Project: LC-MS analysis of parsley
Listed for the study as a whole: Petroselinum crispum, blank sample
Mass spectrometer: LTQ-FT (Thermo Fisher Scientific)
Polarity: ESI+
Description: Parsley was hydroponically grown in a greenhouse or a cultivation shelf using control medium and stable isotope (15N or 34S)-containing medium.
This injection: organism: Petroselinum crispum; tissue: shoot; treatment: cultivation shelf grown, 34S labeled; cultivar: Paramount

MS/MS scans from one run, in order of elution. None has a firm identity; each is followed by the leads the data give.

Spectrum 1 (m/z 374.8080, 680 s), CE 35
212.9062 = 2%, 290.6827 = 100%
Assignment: Reads as inorganic or metal-containing ion.

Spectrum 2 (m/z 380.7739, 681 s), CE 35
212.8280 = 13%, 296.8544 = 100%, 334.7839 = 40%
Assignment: Reads as inorganic or metal-containing ion.

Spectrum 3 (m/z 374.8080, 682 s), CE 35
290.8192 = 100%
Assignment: Reads as inorganic or metal-containing ion. This scan alone may not settle the call.

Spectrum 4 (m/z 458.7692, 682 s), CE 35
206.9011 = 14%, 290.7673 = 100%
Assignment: Reads as inorganic or metal-containing ion. This scan alone may not settle the call.

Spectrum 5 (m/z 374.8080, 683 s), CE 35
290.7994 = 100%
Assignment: Reads as inorganic or metal-containing ion. This scan alone may not settle the call.

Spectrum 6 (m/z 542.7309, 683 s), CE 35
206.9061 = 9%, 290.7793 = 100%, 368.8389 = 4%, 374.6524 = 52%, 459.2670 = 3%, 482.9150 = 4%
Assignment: Reads as inorganic or metal-containing ion.

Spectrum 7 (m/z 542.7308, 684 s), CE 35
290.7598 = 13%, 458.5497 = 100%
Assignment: Reads as inorganic or metal-containing ion.

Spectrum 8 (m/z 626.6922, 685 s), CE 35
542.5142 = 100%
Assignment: Reads as inorganic or metal-containing ion.

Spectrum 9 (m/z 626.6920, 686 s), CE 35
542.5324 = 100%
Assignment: Reads as inorganic or metal-containing ion.

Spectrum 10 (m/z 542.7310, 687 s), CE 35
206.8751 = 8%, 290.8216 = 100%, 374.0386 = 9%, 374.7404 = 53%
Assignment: Reads as inorganic or metal-containing ion.

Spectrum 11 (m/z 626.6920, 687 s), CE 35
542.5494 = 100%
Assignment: Reads as inorganic or metal-containing ion. This scan alone may not settle the call.

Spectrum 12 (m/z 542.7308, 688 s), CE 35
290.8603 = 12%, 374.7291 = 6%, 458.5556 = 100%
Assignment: Reads as inorganic or metal-containing ion. This scan alone may not settle the call.

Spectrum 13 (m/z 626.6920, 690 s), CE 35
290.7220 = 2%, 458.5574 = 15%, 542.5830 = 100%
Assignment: Reads as inorganic or metal-containing ion. This scan alone may not settle the call.

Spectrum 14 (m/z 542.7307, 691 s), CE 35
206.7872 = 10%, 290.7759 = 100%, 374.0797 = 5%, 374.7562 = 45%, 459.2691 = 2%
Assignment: Reads as inorganic or metal-containing ion.

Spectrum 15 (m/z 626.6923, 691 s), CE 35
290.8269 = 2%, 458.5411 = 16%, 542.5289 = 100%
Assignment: Reads as inorganic or metal-containing ion. This scan alone may not settle the call.

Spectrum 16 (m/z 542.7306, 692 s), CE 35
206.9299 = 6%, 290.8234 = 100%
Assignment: Reads as inorganic or metal-containing ion. This scan alone may not settle the call.

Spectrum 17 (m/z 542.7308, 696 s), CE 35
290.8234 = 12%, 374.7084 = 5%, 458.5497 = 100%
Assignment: Reads as inorganic or metal-containing ion.

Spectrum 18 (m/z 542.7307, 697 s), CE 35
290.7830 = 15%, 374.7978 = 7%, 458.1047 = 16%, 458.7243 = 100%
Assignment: Reads as inorganic or metal-containing ion.

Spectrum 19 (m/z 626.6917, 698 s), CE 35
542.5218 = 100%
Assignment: Reads as inorganic or metal-containing ion. This scan alone may not settle the call.
